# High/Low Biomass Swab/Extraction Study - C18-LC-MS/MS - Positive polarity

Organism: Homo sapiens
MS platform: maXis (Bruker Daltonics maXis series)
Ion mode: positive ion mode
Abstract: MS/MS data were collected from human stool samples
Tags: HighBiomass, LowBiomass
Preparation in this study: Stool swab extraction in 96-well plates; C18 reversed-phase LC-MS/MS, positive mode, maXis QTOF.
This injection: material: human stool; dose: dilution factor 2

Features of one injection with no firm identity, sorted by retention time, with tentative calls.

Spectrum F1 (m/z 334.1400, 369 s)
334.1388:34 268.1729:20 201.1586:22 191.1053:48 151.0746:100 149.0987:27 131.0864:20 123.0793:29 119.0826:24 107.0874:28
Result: Tentative composition C19H21NNaO3+. This ion alone may not settle the call.

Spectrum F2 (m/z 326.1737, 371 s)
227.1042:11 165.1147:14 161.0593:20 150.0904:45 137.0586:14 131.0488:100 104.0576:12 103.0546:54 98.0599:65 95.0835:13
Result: Tentative composition C20H24NO3+.
Assigned peaks: 98.0599 = C5H8NO+; 103.0546 = C8H7+; 131.0488 = C9H7O+ (C11H17NO2 lost); 137.0586 = C8H9O2+ (C12H15NO lost); 150.0904 = C9H12NO+ (C11H12O2 lost); 161.0593 = C10H9O2+ (C10H15NO lost); 165.1147 = C10H15NO+•
Ranked candidates for C20H23NO3 [M+H]+: CCOC(CNC(=O)C=Cc1ccccc1)c1ccc(OC)cc1, p=0.14; none of these, p=0.86

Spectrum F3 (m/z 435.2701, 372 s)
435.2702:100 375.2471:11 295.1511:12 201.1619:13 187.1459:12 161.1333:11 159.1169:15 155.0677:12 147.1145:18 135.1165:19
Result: Tentative composition C23H40NaO6+.
Assigned peaks: 135.1165 = C10H15+; 155.0677 = C6H12NaO3+; 159.1169 = C12H15+; 295.1511 = C14H24NaO5+ (C9H16O lost); 435.2702 = C23H40NaO6+ precursor

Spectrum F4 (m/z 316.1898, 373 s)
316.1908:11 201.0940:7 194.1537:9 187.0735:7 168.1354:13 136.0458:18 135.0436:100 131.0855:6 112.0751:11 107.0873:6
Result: Likely piperettine, O=C(CCCCC=Cc1ccc2c(c1)OCO2)N1CCCCC1 (C19H25NO3, [M+H]+). Likely class: Benzodioxoles.
Assigned peaks: 112.0751 = C6H10NO+ (piece *C(=O)N1CCCCC1); 131.0855 = C10H11+ (C9H15NO3 lost); 135.0436 = C8H7O2+ (C11H19NO lost); 194.1537 = C12H20NO+ (piece *C=CCCCCC(=O)N1CCCCC1); 316.1908 = C19H26NO3+ precursor
Ranked candidates for C19H25NO3 [M+H]+: piperettine, O=C(CCCCC=Cc1ccc2c(c1)OCO2)N1CCCCC1, p=0.76; none of these, p=0.24

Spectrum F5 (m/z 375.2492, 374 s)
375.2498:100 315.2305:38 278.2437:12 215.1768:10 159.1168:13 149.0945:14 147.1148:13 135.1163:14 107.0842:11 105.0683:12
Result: Tentative composition C21H36NaO4+.
Assigned peaks: 107.0842 = C8H11+; 135.1163 = C10H15+; 159.1168 = C12H15+; 315.2305 = C21H31O2+ (H5NaO2 lost); 375.2498 = C21H36NaO4+ precursor

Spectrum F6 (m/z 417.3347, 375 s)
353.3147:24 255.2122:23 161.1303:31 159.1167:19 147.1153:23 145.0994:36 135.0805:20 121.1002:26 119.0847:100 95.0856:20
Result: Ion formula C27H45O3+; adduct and structure open.

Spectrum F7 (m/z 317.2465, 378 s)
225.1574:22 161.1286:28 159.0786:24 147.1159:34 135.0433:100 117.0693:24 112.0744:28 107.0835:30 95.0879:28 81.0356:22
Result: Ion formula C21H33O2+; adduct and structure open. Much of the strong signal is not assigned to this ion.

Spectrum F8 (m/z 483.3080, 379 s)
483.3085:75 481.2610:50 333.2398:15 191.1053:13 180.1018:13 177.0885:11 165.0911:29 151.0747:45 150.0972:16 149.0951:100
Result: By mass alone: 165.0911 C10H13O2+.

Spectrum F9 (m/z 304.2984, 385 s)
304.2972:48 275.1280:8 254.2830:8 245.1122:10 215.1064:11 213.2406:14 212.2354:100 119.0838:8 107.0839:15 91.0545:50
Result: Ion formula C21H38N+; adduct and structure open.

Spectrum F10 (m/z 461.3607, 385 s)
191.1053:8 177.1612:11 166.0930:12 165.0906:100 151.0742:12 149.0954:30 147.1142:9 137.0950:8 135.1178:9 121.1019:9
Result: Ion C29H49O4+, likely [M+H]+ of C29H48O4; structure open. Likely class: Prenol lipids.
Assigned peaks: 137.0950 = C9H13O+; 149.0954 = C10H13O+; 151.0742 = C9H11O2+; 165.0906 = C10H13O2+; 191.1053 = C12H15O2+
Ranked candidates for C29H48O4 [M+H]+: 13'-carboxy-alpha-tocopherol, Cc1c(C)c2c(c(C)c1O)CCC(C)(CCCC(C)CCCC(C)CCCC(C)C(=O)O)O2, p=0.42; none of these, p=0.58

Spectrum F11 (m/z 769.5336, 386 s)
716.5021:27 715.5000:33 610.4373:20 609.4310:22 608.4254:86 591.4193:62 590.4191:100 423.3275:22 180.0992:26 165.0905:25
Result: Precursor loses 3 H2O to 715.5000.

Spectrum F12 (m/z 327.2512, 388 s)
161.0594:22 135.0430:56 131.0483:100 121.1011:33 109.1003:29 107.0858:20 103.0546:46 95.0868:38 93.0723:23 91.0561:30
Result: Ion C19H35O4+, likely [M+H]+ of C19H34O4; structure open. Likely class: Fatty Acyls. This scan alone may not settle the call.
Assigned peaks: 103.0546 = C8H7+; 107.0858 = C8H11+; 109.1003 = C8H13+; 121.1011 = C9H13+; 131.0483 = C9H7O+ (C10H28O3 lost); 135.0430 = C8H7O2+ (C11H28O2 lost)
Ranked candidates for C19H34O4 [M+H]+: Avocadyne Acetate, C#CCCCCCCCCCCCC(O)CC(O)COC(C)=O, p=0.30; 1,2-dihydroxyheptadec-16-yn-4-yl acetate, C#CCCCCCCCCCCCC(CC(O)CO)OC(C)=O, p=0.04; none of these, p=0.66

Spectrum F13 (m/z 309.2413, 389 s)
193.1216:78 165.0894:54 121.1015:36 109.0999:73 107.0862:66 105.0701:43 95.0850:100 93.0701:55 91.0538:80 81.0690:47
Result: Ion formula C19H33O3+; adduct and structure open. This scan alone may not settle the call.
Assigned peaks: 81.0690 = C6H9+; 91.0538 = C7H7+; 93.0701 = C7H9+; 95.0850 = C7H11+; 105.0701 = C8H9+; 109.0999 = C8H13+; 121.1015 = C9H13+ (C10H20O3 lost); 193.1216 = C12H17O2+ (C7H16O lost)
Ranked candidates for C19H32O3 [M+H]+: CCC(=CC(=O)OC)CCC=C(CC)CCC1OC1(C)CC, p=0.04; CC1(CO)C=C2CCC3C(C)(CO)CC(O)CC3(C)C2CC1, p=0.03; CC1(C=O)CCC2C(C)(CCC3C(C)(CO)CCCC32C)O1, p=0.03; none of these, p=0.90

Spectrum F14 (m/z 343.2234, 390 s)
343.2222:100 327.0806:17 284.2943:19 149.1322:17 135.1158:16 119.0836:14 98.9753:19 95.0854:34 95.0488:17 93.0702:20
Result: Tentative composition C20H32NaO3+.

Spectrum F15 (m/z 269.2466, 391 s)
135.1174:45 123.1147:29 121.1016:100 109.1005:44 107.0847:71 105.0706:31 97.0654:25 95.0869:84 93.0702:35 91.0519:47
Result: Ion formula C17H33O2+; adduct and structure open. Much of the strong signal is not assigned to this ion.

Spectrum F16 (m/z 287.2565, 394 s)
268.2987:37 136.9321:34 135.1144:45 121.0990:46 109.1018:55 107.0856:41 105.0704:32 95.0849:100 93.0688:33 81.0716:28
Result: Unknown.

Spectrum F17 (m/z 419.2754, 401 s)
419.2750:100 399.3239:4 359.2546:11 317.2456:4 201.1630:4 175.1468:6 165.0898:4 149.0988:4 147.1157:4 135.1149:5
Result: Ion formula C23H40NaO5+; adduct and structure open.

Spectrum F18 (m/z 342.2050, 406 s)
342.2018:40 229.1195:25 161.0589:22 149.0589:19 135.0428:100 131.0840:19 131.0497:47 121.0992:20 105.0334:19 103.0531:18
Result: Ion formula C21H28NO3+; adduct and structure open.

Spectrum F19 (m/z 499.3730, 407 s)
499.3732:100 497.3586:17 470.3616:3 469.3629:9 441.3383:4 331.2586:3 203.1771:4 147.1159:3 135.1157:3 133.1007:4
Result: Tentative composition C30H52NaO4+. This scan alone may not settle the call.
Assigned peaks: 133.1007 = C10H13+; 135.1157 = C10H15+; 147.1159 = C11H15+; 331.2586 = C20H36NaO2+ (C10H16O2 lost); 469.3629 = C29H50NaO3+ (CH2O lost); 499.3732 = C30H52NaO4+ precursor
Ranked candidates for C30H52O4 [M+Na]+: Protopanaxatriol, CC(C)=CCCC(C)(O)C1CCC2(C)C1C(O)CC1C3(C)CCC(O)C(C)(C)C3C(O)CC12C, p=0.19; Panaxatriol, CC1(C)CCCC(C)(C2CCC3(C)C2C(O)CC2C4(C)CCC(O)C(C)(C)C4C(O)CC23C)O1, p=0.04; none of these, p=0.77

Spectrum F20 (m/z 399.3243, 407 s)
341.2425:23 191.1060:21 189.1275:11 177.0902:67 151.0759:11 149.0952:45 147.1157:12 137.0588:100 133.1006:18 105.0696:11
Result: Tentative composition C27H43O2+.
Assigned peaks: 105.0696 = C8H9+; 133.1006 = C10H13+; 137.0588 = C8H9O2+; 147.1157 = C11H15+; 149.0952 = C10H13O+; 177.0902 = C11H13O2+; 189.1275 = C13H17O+; 191.1060 = C12H15O2+
Ranked candidates for C27H42O2 [M+H]+: CC(=CCCC1(C)CCc2cc(O)cc(C)c2O1)CCC=C(C)CCCC(C)C, p=0.15; CC(C)=CCCC(C)=CCCC(C)CCCC1(C)CCc2cc(O)cc(C)c2O1, p=0.09; none of these, p=0.76

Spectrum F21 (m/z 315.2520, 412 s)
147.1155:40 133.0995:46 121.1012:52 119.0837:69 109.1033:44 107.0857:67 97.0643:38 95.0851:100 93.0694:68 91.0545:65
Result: Ion formula C18H35O4+; adduct and structure open.

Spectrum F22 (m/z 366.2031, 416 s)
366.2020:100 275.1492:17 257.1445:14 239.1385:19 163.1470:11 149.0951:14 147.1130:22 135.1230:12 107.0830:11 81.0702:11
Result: Ion formula C21H29NNaO3+; adduct and structure open. This ion alone may not settle the call.

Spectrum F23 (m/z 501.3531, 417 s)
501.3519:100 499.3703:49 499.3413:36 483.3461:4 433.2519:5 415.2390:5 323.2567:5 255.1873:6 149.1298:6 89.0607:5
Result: Tentative composition C29H50NaO5+. The call may need more than this one scan.

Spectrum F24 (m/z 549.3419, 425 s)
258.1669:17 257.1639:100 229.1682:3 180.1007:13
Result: Tentative formulas, best first: C32H45N4O4+ 0.11.

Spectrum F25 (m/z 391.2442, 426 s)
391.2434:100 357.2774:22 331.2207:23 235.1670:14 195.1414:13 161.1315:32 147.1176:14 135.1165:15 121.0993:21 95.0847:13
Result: Ion C21H36NaO5+, likely [M+Na]+ of C21H36O5; structure open.
Assigned peaks: 95.0847 = C7H11+; 135.1165 = C10H15+; 161.1315 = C12H17+; 235.1670 = C13H24NaO2+ (C8H12O3 lost); 391.2434 = C21H36NaO5+ precursor
Ranked candidates for C21H36O5 [M+Na]+: Beta-Cortol, CC12CCC(O)CC1CCC1C2C(O)CC2(C)C1CCC2(O)C(O)CO, p=0.10; none of these, p=0.90

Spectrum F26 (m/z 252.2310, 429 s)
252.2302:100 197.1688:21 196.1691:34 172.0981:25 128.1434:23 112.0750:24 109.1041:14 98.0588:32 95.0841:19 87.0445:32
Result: Tentative composition C16H30NO+.

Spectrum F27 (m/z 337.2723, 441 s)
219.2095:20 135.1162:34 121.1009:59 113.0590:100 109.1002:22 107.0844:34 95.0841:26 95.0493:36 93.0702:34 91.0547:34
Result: Tentative composition C21H37O3+.
Assigned peaks: 91.0547 = C7H7+; 93.0702 = C7H9+; 95.0493 = C6H7O+; 107.0844 = C8H11+; 109.1002 = C8H13+; 113.0590 = C6H9O2+; 121.1009 = C9H13+; 135.1162 = C10H15+; 219.2095 = C16H27+ (C5H10O3 lost)

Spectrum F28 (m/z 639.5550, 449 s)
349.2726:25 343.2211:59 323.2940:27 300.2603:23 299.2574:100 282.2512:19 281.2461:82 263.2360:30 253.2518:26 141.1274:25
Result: By mass alone: 141.1274 C9H17O+.

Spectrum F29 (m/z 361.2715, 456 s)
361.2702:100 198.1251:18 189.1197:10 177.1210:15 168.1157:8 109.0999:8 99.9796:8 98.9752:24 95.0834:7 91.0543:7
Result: By mass alone: 91.0543 C7H7+. Possible markers: 91.0543 (benzyl or tropylium).

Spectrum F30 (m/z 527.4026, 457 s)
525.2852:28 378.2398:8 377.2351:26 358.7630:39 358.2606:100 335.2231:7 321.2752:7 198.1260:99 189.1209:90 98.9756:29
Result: Unknown.

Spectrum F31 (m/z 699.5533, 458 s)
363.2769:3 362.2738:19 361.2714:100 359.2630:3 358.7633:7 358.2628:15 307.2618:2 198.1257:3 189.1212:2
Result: Tentative composition C42H76NaO6+.

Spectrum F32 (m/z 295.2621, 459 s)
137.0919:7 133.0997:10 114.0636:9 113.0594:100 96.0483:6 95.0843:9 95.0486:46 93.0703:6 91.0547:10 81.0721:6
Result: Ion C19H35O2+, likely [M+H]+ of C19H34O2; structure open.
Assigned peaks: 91.0547 = C7H7+; 93.0703 = C7H9+; 95.0486 = C6H7O+; 95.0843 = C7H11+; 113.0594 = C6H9O2+ (C13H26 lost); 133.0997 = C10H13+ (C9H22O2 lost)
Ranked candidates for C19H34O2 [M+H]+: 2-methylpropyl (2E,4E)-3,7,11-trimethyldodeca-2,4-dienoate, CC(C=CCC(C)CCCC(C)C)=CC(=O)OCC(C)C, p=0.14; butan-2-yl (2E,4E)-3,7,11-trimethyldodeca-2,4-dienoate, CCC(C)OC(=O)C=C(C)C=CCC(C)CCCC(C)C, p=0.14; propan-2-yl 3,8,11-trimethyltrideca-2,4-dienoate, CCC(C)CCC(C)CCC=CC(C)=CC(=O)OC(C)C, p=0.08; propan-2-yl 3,7,12-trimethyltrideca-2,4-dienoate, CC(C=CCC(C)CCCCC(C)C)=CC(=O)OC(C)C, p=0.07; tridecyl (2E,4E)-hexa-2,4-dienoate, CC=CC=CC(=O)OCCCCCCCCCCCCC, p=0.06; none of these, p=0.51

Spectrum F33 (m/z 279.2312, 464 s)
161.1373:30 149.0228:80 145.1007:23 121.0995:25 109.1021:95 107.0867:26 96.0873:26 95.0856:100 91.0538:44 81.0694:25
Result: Ion formula C18H31O2+; adduct and structure open. Much of the strong signal is not assigned to this ion.

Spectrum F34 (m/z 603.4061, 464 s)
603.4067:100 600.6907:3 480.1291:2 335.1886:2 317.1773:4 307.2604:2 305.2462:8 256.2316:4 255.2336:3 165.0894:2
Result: Unknown.
